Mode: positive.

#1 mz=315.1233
91.0541 10 C7H7+
105.0697 18 C8H9+
107.0492 92 C7H7O+
108.0462 15
121.0659 10 C8H9O+
123.0423 26
131.0840 11
133.0645 100 C9H9O+
145.0643 43 C10H9O+
149.0597 17 C9H9O2+
156.0762 36
157.0805 9
158.0059 14
161.0607 10 C10H9O2+
175.0748 8 C11H11O2+
219.0817 8 C16H11O+ (loss of C2H8O4)
220.0223 9
221.0926 9
231.0815 9 C17H11O+ (loss of CH8O4)
249.0897 11 C17H13O2+ (loss of CH6O3)
263.1012 10
277.0882 19
Call: Ion C18H19O5+, likely [M+H]+ of C18H18O5; structure open. Estimated probability 0.80. It comes off at 4.0 min.
Candidates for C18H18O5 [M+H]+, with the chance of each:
- 5-Hydroxyenterolactone, O=C1OCC(Cc2cccc(O)c2)C1Cc1cc(O)cc(O)c1 (0.05)
- 6-Hydroxyenterolactone, O=C1OCC(Cc2cccc(O)c2)C1Cc1cc(O)ccc1O (0.05)
- 4'-Hydroxyenterolactone, O=C1OCC(Cc2ccc(O)c(O)c2)C1Cc1cccc(O)c1 (0.05)
- 4-Hydroxyenterolactone, O=C1OCC(Cc2cccc(O)c2)C1Cc1ccc(O)c(O)c1 (0.05)
- 7-Hydroxyenterolactone, O=C1OCC(Cc2cccc(O)c2)C1C(O)c1cccc(O)c1 (0.03)
- something else (0.77)

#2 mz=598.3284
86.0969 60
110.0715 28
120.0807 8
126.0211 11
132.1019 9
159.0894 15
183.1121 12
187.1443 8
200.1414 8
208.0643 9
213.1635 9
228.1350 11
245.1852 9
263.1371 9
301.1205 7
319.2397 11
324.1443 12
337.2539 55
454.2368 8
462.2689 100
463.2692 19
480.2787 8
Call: Low-mass fragments fit 120.0807 C8H10N+, 86.0969 C5H12N+. Often a marker: 86.0969 (leucine or isoleucine immonium); isomers are possible. It comes off at 4.1 min.

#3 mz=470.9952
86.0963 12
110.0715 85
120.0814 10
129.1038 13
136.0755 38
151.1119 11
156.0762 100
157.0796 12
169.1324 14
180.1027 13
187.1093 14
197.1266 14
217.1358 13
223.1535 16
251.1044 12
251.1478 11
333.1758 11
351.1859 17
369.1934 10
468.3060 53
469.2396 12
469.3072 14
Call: Low-mass fragments fit 120.0814 C8H10N+, 86.0963 C5H12N+. It comes off at 4.2 min.

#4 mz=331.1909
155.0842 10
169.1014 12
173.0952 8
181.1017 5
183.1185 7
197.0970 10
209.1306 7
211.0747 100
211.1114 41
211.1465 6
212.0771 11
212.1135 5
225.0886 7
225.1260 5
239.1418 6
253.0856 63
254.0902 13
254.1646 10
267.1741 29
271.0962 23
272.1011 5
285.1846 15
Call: The ion is C20H27O4+. A better scan would help confirm this. Much of the strong signal is not assigned to this ion. It comes off at 4.3 min.

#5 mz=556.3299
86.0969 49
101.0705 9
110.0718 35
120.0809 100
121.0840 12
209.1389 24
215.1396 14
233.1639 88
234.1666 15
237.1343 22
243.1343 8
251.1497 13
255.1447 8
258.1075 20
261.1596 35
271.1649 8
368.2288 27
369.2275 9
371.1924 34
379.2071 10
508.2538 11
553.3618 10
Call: Low-mass fragments fit 120.0809 C8H10N+, 101.0705 C4H9N2O+, 86.0969 C5H12N+. Often a marker: 120.0809 (phenylalanine immonium), 86.0969 (leucine or isoleucine immonium); isomers are possible. It comes off at 4.3 min.

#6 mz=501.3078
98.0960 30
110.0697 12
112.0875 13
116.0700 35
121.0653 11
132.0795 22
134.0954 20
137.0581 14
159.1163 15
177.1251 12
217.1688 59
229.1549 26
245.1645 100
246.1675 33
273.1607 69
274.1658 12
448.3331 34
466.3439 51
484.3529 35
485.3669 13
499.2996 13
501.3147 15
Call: Low-mass fragments fit 159.1163 C12H15+, 121.0653 C8H9O+, 116.0700 C5H10NO2+, 98.0960 C6H12N+. It comes off at 4.5 min.

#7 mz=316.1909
105.0710 14 C8H9+
107.0884 6
121.1022 10 C9H13+
143.0828 9
145.1005 6 C11H13+
147.1166 8 C11H15+
151.0391 6 C8H7O3+
155.0854 6 C12H11+
159.1162 6 C12H15+
161.1307 5
163.1105 8 C11H15O+
169.0999 5 C13H13+
173.1348 5
197.1321 11 C15H17+
198.1441 5
201.1236 5
214.1244 10
253.1925 10
270.1866 8 C18H24NO+ (loss of CH2O2)
271.2054 6
316.1903 100 C19H26NO3+ precursor
Call: Ion formula probably C19H26NO3+. Estimated probability 0.77. It comes off at 4.7 min.

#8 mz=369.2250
107.0861 11 C8H11+
119.0849 20 C9H11+
121.1011 12 C9H13+
133.1013 23 C10H13+
145.1007 31 C11H13+
147.1167 14 C11H15+
157.1004 14 C12H13+
159.1170 21 C12H15+
171.1163 13 C13H15+
173.1322 13 C13H17+
183.1170 11 C14H15+
185.1315 20 C14H17+
199.1483 21 C15H19+
211.1477 12
213.1643 31
227.1817 15
247.1669 11
254.2028 11 C19H26+•
255.2097 10 C19H27+
261.1852 10 C17H25O2+
355.2640 100
369.2248 65 C20H33O6+ precursor
Call: Ion formula probably C20H33O6+. Another ion of the same compound would help confirm this. Estimated probability 0.74. It comes off at 4.7 min.

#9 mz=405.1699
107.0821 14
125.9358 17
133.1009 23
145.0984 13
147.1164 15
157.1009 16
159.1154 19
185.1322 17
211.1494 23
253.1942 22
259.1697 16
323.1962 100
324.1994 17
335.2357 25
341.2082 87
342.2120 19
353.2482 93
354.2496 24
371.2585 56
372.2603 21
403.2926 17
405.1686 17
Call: Low-mass fragments fit 157.1009 C12H13+, 147.1164 C11H15+, 133.1009 C10H13+. It comes off at 5.2 min.

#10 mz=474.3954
109.1011 9 C8H13+
119.0845 8 C9H11+
121.0997 8
123.1175 15 C9H15+
133.1020 10 C10H13+
135.0806 16 C9H11O+
135.1168 19 C10H15+
147.1179 14 C11H15+
149.0962 11 C10H13O+
149.1315 8 C11H17+
159.1153 11
161.1319 10 C12H17+
163.1501 13
187.1481 10 C14H19+
189.1309 11
203.1460 11
203.1785 13 C15H23+
228.0480 26
256.0421 13
421.3501 11
456.3864 22 C30H50NO2+ (loss of H2O)
474.3947 100 C30H52NO3+ precursor
Call: The ion is C30H52NO3+. Estimated probability 1.00. It comes off at 5.2 min.

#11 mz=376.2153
81.0699 19 C6H9+
95.0856 11 C7H11+
97.0638 11 C6H9O+
107.0852 11 C8H11+
109.1012 12 C8H13+
113.0591 15 C6H9O2+
121.1022 13 C9H13+
126.0223 18 C2H8NO3S+
135.1186 10
145.1036 9 C8H17S+
149.1320 13 C11H17+
159.1174 9 C12H15+
161.1305 11
163.0782 8 C7H15O2S+
173.1311 9 C13H17+
183.1111 7
201.1662 8 C12H25S+
251.2001 100 C16H27O2+
252.2010 19
317.1789 9 C16H29O4S+ (loss of C2H5NO)
319.1816 8
346.2830 8
Call: Ion formula probably C18H34NO5S+. Estimated probability 0.54. It comes off at 5.3 min.

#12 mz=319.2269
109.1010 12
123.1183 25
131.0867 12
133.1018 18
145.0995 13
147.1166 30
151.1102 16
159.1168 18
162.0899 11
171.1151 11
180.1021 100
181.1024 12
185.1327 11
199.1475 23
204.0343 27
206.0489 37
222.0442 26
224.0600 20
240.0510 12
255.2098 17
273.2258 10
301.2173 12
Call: The ion is C20H31O3+. A better scan would help confirm this. Much of the strong signal is not assigned to this ion. It comes off at 5.4 min.

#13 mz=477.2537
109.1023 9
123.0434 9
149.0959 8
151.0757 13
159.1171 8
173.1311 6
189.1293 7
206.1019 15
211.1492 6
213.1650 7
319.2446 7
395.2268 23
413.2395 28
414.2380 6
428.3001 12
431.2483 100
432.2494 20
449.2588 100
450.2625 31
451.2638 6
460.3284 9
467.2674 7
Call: Neutral losses: CO to 449.2588, CH2O2 to 431.2483. Low-mass fragments fit 159.1171 C12H15+, 109.1023 C8H13+. It comes off at 5.5 min.

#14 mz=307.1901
95.0856 2
109.1021 2
121.0997 2
123.0439 2
123.0807 14 C8H11O+
124.0837 2
149.0945 12
150.0562 3
150.0972 2
151.0749 100 C9H11O2+
152.0790 9
163.1197 2
177.0894 3
191.1049 10
197.0467 2
205.1195 3
247.0894 3
251.1238 2
271.1720 4
305.1561 6
Call: Ion C18H27O4+, likely [M+H]+ of C18H26O4; structure open. A better scan would help confirm this. Estimated probability 0.89. It comes off at 5.6 min.
Candidates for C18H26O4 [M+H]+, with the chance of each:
- 5'-Carboxy-gamma-chromanol, Cc1c(O)cc2c(c1C)OC(C)(CCCC(C)C(=O)O)CC2 (0.43)
- something else (0.57)

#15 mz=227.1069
91.0550 26 C7H7+
103.0551 27 C8H7+
115.0547 17 C9H7+
121.0663 50
123.0457 14
149.0592 15 C9H9O2+ (loss of C6H6)
152.0623 22 C12H8+•
165.0703 100 C13H9+ (loss of C2H6O2)
166.0778 64 C13H10+•
167.0854 63 C13H11+ (loss of C2H4O2)
169.0670 12
176.0597 14
177.0700 39 C14H9+ (loss of CH6O2)
178.0783 32 C14H10+•
181.0667 17
183.0838 15
194.0736 76 C14H10O+•
195.0790 19
196.0874 17 C14H12O+•
211.0770 17
212.0831 60 C14H12O2+•
227.1076 16 C15H15O2+ precursor
Call: Tentatively Pinosylvin methyl ether, COc1cc(O)cc(C=Cc2ccccc2)c1 (C15H14O2, [M+H]+). Likely class: Stilbenes. Estimated probability 0.62. It comes off at 5.8 min.
Candidates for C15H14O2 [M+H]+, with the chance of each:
- Pinosylvin methyl ether, COc1cc(O)cc(C=Cc2ccccc2)c1 (0.62)
- 5-methoxy-2-[(E)-2-phenylethenyl]phenol, COc1ccc(C=Cc2ccccc2)c(O)c1 (0.06)
- something else (0.32)

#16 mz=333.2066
95.0849 12 C7H11+
135.1165 6 C10H15+
151.0755 100 C9H11O2+
152.0801 7
157.0979 4
177.0899 9 C11H13O2+
191.1077 19 C12H15O2+
Call: [M+H]+ of C20H28O4; a weak lead is 7'-carboxy-gamma-tocotrienol, CC(=CCCC1(C)CCc2cc(O)c(C)c(C)c2O1)CCC(=O)O or something close to it. Estimated probability 0.50. It comes off at 6.0 min.
Candidates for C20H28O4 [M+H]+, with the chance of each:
- 7'-carboxy-gamma-tocotrienol, CC(=CCCC1(C)CCc2cc(O)c(C)c(C)c2O1)CCC(=O)O (0.29)
- CC(C)=CCc1c(O)c(C)c(C)c2c1CCC(C)(CCC(=O)O)O2 (0.14)
- CCOC(=O)C(C)=CCCC1(C)CCc2cc(O)c(C)c(C)c2O1 (0.08)
- something else (0.49)

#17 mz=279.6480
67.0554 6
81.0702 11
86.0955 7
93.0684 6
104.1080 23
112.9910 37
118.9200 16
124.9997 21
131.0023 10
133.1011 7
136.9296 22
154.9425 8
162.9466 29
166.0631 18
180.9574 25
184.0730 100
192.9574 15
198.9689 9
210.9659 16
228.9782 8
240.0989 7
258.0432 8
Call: Unassigned. It comes off at 6.4 min.

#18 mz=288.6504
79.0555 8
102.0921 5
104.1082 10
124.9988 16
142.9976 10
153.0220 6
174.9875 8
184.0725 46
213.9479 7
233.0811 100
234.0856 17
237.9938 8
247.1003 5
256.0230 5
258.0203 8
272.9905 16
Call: Unknown. It comes off at 6.4 min.

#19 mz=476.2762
109.1000 6 C8H13+
137.0574 10 C6H10NaO2+
145.1034 7
149.0973 39
151.0744 8 C9H11O2+
161.1335 7 C12H17+
163.0748 6 C10H11O2+
165.0941 5
176.9940 6
181.0822 8 C8H14NaO3+
195.0023 11 C3H9NaO6P+
195.9610 6 CH4NNaO7P+
197.0789 7 C8H14NaO4+
251.0319 8
255.1182 8
308.2959 100 C20H38NO+
309.2970 19
313.2759 34
314.2800 12
415.2255 18
433.2332 83 C19H39NaO7P+ (loss of C2H5N)
434.2353 24
Call: Probably LPE 16:0, C21H44NO7P, as [M+Na]+. Estimated probability 0.75. It comes off at 6.5 min.

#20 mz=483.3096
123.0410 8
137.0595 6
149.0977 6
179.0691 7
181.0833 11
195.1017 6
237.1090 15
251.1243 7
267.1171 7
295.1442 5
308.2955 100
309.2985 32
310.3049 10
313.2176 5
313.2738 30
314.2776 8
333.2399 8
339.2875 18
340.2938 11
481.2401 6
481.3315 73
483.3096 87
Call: The ion is C28H44NaO5+. Another ion of the same compound would help confirm this. It comes off at 6.6 min.

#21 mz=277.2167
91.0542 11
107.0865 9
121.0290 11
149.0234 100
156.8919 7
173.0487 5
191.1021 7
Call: The ion is C18H29O2+. A better scan would help confirm this. Much of the strong signal is not assigned to this ion. It comes off at 6.9 min.

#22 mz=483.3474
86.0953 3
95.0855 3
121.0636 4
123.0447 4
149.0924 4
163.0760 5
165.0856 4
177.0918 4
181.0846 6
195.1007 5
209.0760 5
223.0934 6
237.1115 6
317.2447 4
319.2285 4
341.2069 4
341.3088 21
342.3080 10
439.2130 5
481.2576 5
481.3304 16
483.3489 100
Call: Low-mass fragments fit 123.0447 C7H7O2+, 95.0855 C7H11+, 86.0953 C5H12N+. Often a marker: 86.0953 (leucine or isoleucine immonium); isomers are possible. It comes off at 7.1 min.

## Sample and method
Organism or sample type: Mus musculus
Acquired on: maXis
Preparation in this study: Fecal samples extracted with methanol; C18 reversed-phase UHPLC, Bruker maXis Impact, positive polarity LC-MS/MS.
Material: feces
Extract: methanol
Method: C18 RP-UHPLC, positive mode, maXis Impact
Study: SEED Mouse Fecal
Keywords: mouse, fecal, SEED
